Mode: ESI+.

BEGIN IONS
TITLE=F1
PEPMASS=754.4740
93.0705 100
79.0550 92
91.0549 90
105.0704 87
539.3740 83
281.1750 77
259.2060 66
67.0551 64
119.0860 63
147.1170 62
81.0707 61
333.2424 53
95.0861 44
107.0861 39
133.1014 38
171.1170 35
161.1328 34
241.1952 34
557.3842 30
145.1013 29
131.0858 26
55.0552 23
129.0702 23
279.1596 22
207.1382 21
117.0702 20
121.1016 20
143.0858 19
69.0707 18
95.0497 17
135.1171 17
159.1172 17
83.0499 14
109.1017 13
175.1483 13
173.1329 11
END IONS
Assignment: By mass alone: 173.1329 C13H17+, 171.1170 C13H15+, 161.1328 C12H17+, 159.1172 C12H15+, 147.1170 C11H15+, 145.1013 C11H13+, 143.0858 C11H11+, 135.1171 C10H15+, 133.1014 C10H13+, 131.0858 C10H11+, 129.0702 C10H9+, 121.1016 C9H13+, 119.0860 C9H11+, 117.0702 C9H9+, 109.1017 C8H13+, 107.0861 C8H11+, 105.0704 C8H9+, 95.0861 C7H11+, 95.0497 C6H7O+, 93.0705 C7H9+, 91.0549 C7H7+. Often a marker: 91.0549 (benzyl or tropylium); isomers are possible. Energy setting: 27.5.

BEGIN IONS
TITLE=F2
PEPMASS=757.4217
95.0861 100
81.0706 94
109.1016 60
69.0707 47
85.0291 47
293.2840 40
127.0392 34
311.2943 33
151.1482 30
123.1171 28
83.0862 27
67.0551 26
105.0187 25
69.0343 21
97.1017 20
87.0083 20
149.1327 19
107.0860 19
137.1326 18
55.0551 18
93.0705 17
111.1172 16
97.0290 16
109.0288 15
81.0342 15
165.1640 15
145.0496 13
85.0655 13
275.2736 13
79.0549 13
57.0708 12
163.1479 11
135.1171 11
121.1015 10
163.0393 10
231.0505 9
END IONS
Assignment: Best ion formula, uncertain: C35H65O17+. Energy setting: 27.5.
Fragment ions: 55.0551 C4H7+; 57.0708 C4H9+; 67.0551 C5H7+; 69.0343 C4H5O+; 69.0707 C5H9+; 79.0549 C6H7+; 81.0342 C5H5O+; 81.0706 C6H9+; 83.0862 C6H11+; 85.0291 C4H5O2+; 85.0655 C5H9O+; 87.0083 C3H3O3+; 93.0705 C7H9+; 95.0861 C7H11+; 97.0290 C5H5O2+; 97.1017 C7H13+; 105.0187 C3H5O4+; 107.0860 C8H11+; 109.0288 C6H5O2+; 109.1016 C8H13+; 111.1172 C8H15+; 121.1015 C9H13+; 123.1171 C9H15+; 127.0392 C6H7O3+; 135.1171 C10H15+; 137.1326 C10H17+; 145.0496 C6H9O4+; 149.1327 C11H17+; 151.1482 C11H19+; 163.0393 C9H7O3+; 163.1479 C12H19+; 165.1640 C12H21+; 231.0505 C9H11O7+; 275.2736 C20H35+; 293.2840 C20H37O+; 311.2943 C20H39O2+

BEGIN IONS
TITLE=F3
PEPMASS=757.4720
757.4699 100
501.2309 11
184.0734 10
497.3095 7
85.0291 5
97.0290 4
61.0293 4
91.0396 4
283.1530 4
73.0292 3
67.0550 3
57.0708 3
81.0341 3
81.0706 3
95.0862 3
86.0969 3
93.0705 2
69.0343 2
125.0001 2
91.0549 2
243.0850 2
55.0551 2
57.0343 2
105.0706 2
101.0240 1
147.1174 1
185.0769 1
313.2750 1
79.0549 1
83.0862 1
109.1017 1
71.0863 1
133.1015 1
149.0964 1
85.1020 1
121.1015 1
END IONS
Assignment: By mass alone: 149.0964 C10H13O+, 147.1174 C11H15+, 133.1015 C10H13+, 121.1015 C9H13+, 109.1017 C8H13+, 105.0706 C8H9+, 101.0240 C4H5O3+, 97.0290 C5H5O2+, 95.0862 C7H11+, 93.0705 C7H9+, 91.0549 C7H7+, 91.0396 C3H7O3+, 86.0969 C5H12N+, 85.0291 C4H5O2+, 83.0862 C6H11+, 81.0706 C6H9+, 81.0341 C5H5O+, 79.0549 C6H7+. Often a marker: 91.0549 (benzyl or tropylium); isomers are possible. Energy setting: 27.5.

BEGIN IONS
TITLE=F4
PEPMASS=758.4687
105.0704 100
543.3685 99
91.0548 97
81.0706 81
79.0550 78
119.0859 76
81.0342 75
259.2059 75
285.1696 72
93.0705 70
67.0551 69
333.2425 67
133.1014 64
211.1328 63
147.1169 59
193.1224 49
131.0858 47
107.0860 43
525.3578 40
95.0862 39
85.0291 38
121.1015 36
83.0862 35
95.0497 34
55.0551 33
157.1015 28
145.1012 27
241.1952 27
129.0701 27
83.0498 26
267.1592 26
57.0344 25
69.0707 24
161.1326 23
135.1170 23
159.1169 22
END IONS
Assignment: Ion C39H68NO13+, likely [M+NH4]+ of C39H64O13; structure open. Energy setting: 27.5.
Fragment ions: 55.0551 C4H7+; 57.0344 C3H5O+; 67.0551 C5H7+; 69.0707 C5H9+; 79.0550 C6H7+; 81.0342 C5H5O+; 81.0706 C6H9+; 83.0498 C5H7O+; 83.0862 C6H11+; 85.0291 C4H5O2+; 91.0548 C7H7+; 93.0705 C7H9+; 95.0497 C6H7O+; 95.0862 C7H11+; 105.0704 C8H9+; 107.0860 C8H11+; 119.0859 C9H11+; 121.1015 C9H13+; 129.0701 C10H9+; 131.0858 C10H11+; 133.1014 C10H13+; 135.1170 C10H15+; 145.1012 C11H13+; 147.1169 C11H15+; 157.1015 C12H13+; 159.1169 C12H15+; 161.1326 C12H17+; 193.1224 C12H17O2+; 211.1328 C12H19O3+; 241.1952 C18H25+; 259.2059 C18H27O+; 267.1592 C15H23O4+; 285.1696 C15H25O5+; 333.2425 C21H33O3+

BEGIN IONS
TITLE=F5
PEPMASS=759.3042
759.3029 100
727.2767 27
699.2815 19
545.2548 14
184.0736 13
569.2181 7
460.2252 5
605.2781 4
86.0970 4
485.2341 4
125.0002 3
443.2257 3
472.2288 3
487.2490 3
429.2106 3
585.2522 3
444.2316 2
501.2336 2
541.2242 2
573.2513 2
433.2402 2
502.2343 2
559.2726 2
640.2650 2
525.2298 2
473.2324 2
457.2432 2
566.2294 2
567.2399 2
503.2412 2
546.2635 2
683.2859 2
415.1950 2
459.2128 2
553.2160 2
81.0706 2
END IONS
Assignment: By mass alone: 86.0970 C5H12N+, 81.0706 C6H9+. Energy setting: 27.5.

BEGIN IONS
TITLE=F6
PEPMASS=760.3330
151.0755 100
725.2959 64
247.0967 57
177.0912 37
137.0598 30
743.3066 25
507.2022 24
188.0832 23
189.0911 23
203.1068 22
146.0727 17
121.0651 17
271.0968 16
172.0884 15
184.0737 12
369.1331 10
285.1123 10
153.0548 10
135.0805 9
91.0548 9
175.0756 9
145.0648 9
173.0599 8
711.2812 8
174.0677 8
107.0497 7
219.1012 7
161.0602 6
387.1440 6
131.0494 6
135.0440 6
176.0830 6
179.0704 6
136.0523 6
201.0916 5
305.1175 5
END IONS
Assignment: Ion C42H50NO12+, likely [M+NH4]+ of C42H46O12; structure open. Likely class: Furanoid lignans. Energy setting: 27.5.
Fragment ions: 91.0548 C7H7+; 107.0497 C7H7O+; 121.0651 C8H9O+; 131.0494 C9H7O+; 135.0440 C8H7O2+; 135.0805 C9H11O+; 137.0598 C8H9O2+; 145.0648 C10H9O+; 146.0727 C10H10O+•; 151.0755 C9H11O2+; 153.0548 C8H9O3+; 161.0602 C10H9O2+; 172.0884 C12H12O+•; 173.0599 C11H9O2+; 175.0756 C11H11O2+; 177.0912 C11H13O2+; 179.0704 C10H11O3+; 184.0737 C9H12O4+•; 188.0832 C12H12O2+•; 189.0911 C12H13O2+; 201.0916 C13H13O2+; 203.1068 C13H15O2+; 219.1012 C13H15O3+; 247.0967 C14H15O4+; 271.0968 C16H15O4+; 285.1123 C17H17O4+; 305.1175 C20H17O3+; 369.1331 C21H21O6+; 387.1440 C21H23O7+; 507.2022 C29H31O8+; 711.2812 C41H43O11+; 725.2959 C42H45O11+; 743.3066 C42H47O12+
Possible structures for C42H46O12 [M+NH4]+ (probability): diarctigenin, COc1ccc(CC2COC(=O)C2Cc2cc(OC)c(O)c(-c3cc(CC4C(=O)OCC4Cc4ccc(OC)c(OC)c4)cc(OC)c3O)c2)cc1OC 0.30; COc1ccc(CC2COC(=O)C2Cc2ccc(Oc3cc(CC4C(=O)OCC4Cc4ccc(OC)c(OC)c4)cc(OC)c3O)c(OC)c2)cc1OC 0.06; not listed 0.64

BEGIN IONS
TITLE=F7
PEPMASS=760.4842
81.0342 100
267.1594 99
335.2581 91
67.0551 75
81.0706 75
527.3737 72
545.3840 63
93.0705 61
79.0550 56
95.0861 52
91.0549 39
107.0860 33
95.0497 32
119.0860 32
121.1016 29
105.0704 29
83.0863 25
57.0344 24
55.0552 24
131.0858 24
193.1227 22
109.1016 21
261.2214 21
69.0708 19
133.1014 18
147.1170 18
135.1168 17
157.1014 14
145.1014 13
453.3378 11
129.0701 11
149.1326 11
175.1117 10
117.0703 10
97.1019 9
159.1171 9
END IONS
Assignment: By mass alone: 159.1171 C12H15+, 157.1014 C12H13+, 149.1326 C11H17+, 147.1170 C11H15+, 145.1014 C11H13+, 135.1168 C10H15+, 133.1014 C10H13+, 131.0858 C10H11+, 129.0701 C10H9+, 121.1016 C9H13+, 119.0860 C9H11+, 117.0703 C9H9+, 109.1016 C8H13+, 107.0860 C8H11+, 105.0704 C8H9+, 97.1019 C7H13+, 95.0861 C7H11+, 95.0497 C6H7O+, 93.0705 C7H9+, 91.0549 C7H7+. Often a marker: 91.0549 (benzyl or tropylium); isomers are possible. Energy setting: 27.5.

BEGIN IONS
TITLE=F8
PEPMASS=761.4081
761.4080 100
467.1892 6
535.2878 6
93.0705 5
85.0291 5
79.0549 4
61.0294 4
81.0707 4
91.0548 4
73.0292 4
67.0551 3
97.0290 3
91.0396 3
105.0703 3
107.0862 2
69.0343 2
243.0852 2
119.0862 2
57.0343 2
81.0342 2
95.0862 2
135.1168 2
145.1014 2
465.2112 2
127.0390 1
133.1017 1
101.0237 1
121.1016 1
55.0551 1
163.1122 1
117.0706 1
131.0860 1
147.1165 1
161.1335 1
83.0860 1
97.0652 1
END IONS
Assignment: By mass alone: 163.1122 C11H15O+, 145.1014 C11H13+, 135.1168 C10H15+, 133.1017 C10H13+, 131.0860 C10H11+, 127.0390 C6H7O3+, 121.1016 C9H13+, 119.0862 C9H11+, 117.0706 C9H9+, 107.0862 C8H11+, 105.0703 C8H9+, 101.0237 C4H5O3+, 97.0652 C6H9O+, 97.0290 C5H5O2+, 95.0862 C7H11+, 93.0705 C7H9+, 91.0548 C7H7+, 91.0396 C3H7O3+, 85.0291 C4H5O2+, 83.0860 C6H11+, 81.0342 C5H5O+, 79.0549 C6H7+. Often a marker: 91.0548 (benzyl or tropylium); isomers are possible. Energy setting: 27.5.

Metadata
Organism listed for the study: Forsythia viridissima
Instrument: Q Exactive
Project: Reference metabolome of Forsythia viridissima, several tissues, redundant spectra removed
